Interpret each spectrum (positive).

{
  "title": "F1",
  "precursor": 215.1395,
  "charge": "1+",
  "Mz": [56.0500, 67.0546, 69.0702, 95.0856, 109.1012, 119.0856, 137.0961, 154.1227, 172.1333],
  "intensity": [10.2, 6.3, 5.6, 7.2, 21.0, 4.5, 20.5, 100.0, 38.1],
  "ann": ["C3H6N+", "C5H7+", "C5H9+", "C7H11+", "C8H13+", "C9H11+ loss of CH8N2O3", "C9H13O+ loss of CH6N2O2", "C9H16NO+ loss of CH3NO2", "C9H18NO2+ loss of HNCO"]
}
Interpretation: Likely Dethiobiotin, CC1NC(=O)NC1CCCCCC(=O)O (C10H18N2O3, [M+H]+). Eluted at 133 s.
Possible structures for C10H18N2O3 [M+H]+ (probability): 0.78 Dethiobiotin, CC1NC(=O)NC1CCCCCC(=O)O | 0.22 something else

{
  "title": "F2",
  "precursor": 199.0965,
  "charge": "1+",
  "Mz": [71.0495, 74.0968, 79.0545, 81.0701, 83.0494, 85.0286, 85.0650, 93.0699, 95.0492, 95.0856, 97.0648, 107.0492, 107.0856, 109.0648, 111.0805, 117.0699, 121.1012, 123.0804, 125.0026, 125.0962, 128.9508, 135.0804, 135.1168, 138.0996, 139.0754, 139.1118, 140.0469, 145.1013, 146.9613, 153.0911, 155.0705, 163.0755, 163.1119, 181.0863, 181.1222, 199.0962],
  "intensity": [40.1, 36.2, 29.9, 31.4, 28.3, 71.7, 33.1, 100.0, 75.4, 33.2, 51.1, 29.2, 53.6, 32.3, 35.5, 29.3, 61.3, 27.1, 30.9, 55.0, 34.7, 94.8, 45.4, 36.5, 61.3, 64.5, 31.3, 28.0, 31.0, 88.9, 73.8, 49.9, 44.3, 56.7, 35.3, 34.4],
  "ann": ["C4H7O+", "", "C6H7+", "C6H9+", "C5H7O+", "C4H5O2+", "C5H9O+", "C7H9+", "C6H7O+", "C7H11+", "C6H9O+", "C7H7O+ loss of C3H8O3", "C8H11+ loss of C2H4O4", "C7H9O+ loss of C3H6O3", "C7H11O+ loss of C3H4O3", "C9H9+ loss of CH6O4", "", "", "", "", "", "C9H11O+ loss of CH2O2 + H2O", "", "", "C8H11O2+ loss of C2H4O2", "", "C7H8O3+•", "", "", "C9H13O2+ loss of CH2O2", "C8H11O3+ loss of C2H4O", "C10H11O2+ loss of 2 H2O", "", "C10H13O3+ loss of H2O", "", "precursor"]
}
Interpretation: Likely formula C10H14O4 ([M+H]+, ion C10H15O4+). Eluted at 131 s.

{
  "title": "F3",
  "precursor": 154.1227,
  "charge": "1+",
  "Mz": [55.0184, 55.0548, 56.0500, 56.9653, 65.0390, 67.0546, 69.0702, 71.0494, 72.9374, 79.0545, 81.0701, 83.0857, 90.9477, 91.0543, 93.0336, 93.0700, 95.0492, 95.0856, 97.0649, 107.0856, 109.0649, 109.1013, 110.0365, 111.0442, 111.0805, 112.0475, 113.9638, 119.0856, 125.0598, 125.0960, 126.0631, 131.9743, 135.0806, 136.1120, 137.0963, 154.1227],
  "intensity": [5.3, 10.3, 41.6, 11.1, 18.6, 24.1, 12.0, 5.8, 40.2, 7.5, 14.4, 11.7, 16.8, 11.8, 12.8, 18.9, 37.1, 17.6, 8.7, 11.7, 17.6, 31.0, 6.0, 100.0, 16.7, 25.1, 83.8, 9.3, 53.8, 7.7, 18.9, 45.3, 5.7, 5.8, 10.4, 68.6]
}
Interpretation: Composition C9H16NO+; not identified further. Some main peaks are unassigned, so the spectrum may be mixed. Eluted at 133 s.

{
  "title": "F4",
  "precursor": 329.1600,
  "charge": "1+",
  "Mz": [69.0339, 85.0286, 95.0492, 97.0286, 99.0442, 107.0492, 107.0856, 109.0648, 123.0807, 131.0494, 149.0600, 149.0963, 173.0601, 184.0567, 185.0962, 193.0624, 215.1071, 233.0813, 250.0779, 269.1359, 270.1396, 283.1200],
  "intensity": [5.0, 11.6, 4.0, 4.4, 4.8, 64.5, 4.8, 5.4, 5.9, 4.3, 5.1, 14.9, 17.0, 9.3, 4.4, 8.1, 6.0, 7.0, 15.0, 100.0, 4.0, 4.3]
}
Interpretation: Likely formula C16H24O7 ([M+H]+, ion C16H25O7+). Eluted at 130 s.

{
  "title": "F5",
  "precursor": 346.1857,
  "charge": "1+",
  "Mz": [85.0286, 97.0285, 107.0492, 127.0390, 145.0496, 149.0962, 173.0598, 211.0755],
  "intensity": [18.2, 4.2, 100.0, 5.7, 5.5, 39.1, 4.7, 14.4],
  "ann": ["C4H5O2+", "C5H5O2+", "C7H7O+", "C6H7O3+", "C6H9O4+", "C10H13O+", "C11H9O2+", ""]
}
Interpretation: Tentatively Rhododendrin, CC(CCc1ccc(O)cc1)OC1OC(CO)C(O)C(O)C1O or a related isomer (C16H24O7, [M+NH4]+). Class: Fatty Acyls. Eluted at 127 s.
Possible structures for C16H24O7 [M+NH4]+ (probability): 0.69 Rhododendrin, CC(CCc1ccc(O)cc1)OC1OC(CO)C(O)C(O)C1O | 0.06 CC(O)CCc1ccc(OC2OC(CO)C(O)C(O)C2O)cc1 | 0.25 something else

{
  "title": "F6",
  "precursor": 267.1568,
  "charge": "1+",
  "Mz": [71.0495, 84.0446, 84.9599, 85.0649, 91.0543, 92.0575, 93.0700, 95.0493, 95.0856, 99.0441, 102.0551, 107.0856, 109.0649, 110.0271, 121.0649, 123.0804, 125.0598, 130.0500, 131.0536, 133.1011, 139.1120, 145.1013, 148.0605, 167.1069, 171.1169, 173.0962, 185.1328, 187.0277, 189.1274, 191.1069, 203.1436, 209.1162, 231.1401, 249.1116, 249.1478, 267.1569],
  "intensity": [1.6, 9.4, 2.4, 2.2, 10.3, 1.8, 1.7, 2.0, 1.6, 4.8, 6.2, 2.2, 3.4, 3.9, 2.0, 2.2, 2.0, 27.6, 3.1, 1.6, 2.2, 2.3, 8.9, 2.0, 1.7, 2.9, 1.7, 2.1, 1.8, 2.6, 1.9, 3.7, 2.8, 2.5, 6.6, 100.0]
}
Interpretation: Ion formula probably C13H24NaO4+. This spectrum alone may not be enough to confirm it. Eluted at 127 s.

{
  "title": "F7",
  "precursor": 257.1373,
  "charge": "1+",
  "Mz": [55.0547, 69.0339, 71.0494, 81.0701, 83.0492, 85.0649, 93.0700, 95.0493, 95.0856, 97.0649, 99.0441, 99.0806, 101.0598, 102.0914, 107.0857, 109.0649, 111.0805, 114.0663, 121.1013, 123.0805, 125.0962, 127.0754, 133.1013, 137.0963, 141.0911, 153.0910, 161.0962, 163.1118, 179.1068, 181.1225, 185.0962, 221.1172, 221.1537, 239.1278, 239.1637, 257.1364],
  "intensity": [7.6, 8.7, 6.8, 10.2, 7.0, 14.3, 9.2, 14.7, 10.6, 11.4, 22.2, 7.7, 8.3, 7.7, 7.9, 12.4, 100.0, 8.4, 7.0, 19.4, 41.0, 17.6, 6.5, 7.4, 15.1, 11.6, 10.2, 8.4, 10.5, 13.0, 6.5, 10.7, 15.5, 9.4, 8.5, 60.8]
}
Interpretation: Losses from the precursor: 2 H2O to 221.1172, C6H10O4 to 111.0805, C6H10O5 to 95.0856. Candidate ion formulas, none certain: C13H21O5+ 0.81. Under C13H21O5+: assigned ions: 239.1278 C13H19O4+, 221.1172 C13H17O3+, 185.0962 C13H13O+, 181.1225 C11H17O2+, 179.1068 C11H15O2+, 163.1118 C11H15O+, 161.0962 C11H13O+, 153.0910 C9H13O2+, 141.0911 C8H13O2+, 137.0963 C9H13O+, 127.0754 C7H11O2+, 111.0805 C7H11O+, 109.0649 C7H9O+, 107.0857 C8H11+, 101.0598 C5H9O2+, 99.0806 C6H11O+, 99.0441 C5H7O2+, 97.0649 C6H9O+, 95.0856 C7H11+, 95.0493 C6H7O+, 93.0700 C7H9+, 85.0649 C5H9O+, 83.0492 C5H7O+, 81.0701 C6H9+, 71.0494 C4H7O+, 69.0339 C4H5O+, 55.0547 C4H7+. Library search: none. Eluted at 129 s.

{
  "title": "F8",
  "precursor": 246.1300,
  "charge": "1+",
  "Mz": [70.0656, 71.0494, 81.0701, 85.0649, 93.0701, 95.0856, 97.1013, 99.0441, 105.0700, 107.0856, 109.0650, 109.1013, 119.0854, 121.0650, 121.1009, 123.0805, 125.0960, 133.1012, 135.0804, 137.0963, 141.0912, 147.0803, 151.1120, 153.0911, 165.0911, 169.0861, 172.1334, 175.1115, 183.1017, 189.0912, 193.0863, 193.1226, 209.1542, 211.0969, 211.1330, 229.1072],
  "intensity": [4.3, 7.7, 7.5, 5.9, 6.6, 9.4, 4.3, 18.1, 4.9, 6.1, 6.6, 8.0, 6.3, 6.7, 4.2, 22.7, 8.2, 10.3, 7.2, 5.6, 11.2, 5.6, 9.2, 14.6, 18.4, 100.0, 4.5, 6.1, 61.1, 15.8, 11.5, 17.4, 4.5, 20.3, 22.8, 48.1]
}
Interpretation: Small ions: 119.0854 C9H11+, 109.1013 C8H13+, 107.0856 C8H11+, 95.0856 C7H11+, 93.0701 C7H9+, 81.0701 C6H9+. Formula: undetermined. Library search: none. Eluted at 132 s.

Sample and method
Organism or sample type: Homo sapiens
Instrument: Q Exactive
Study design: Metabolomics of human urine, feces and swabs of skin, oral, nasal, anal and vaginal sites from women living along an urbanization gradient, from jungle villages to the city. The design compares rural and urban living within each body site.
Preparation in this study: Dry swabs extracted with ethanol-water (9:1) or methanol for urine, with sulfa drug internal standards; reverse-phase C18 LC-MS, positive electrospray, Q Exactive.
Material: vagina
Clinical group: healthy
Method: C18 positive ESI, Q Exactive
Extract: ethanol-water (9:1)
Study: Amerindians UrbanizationGradient
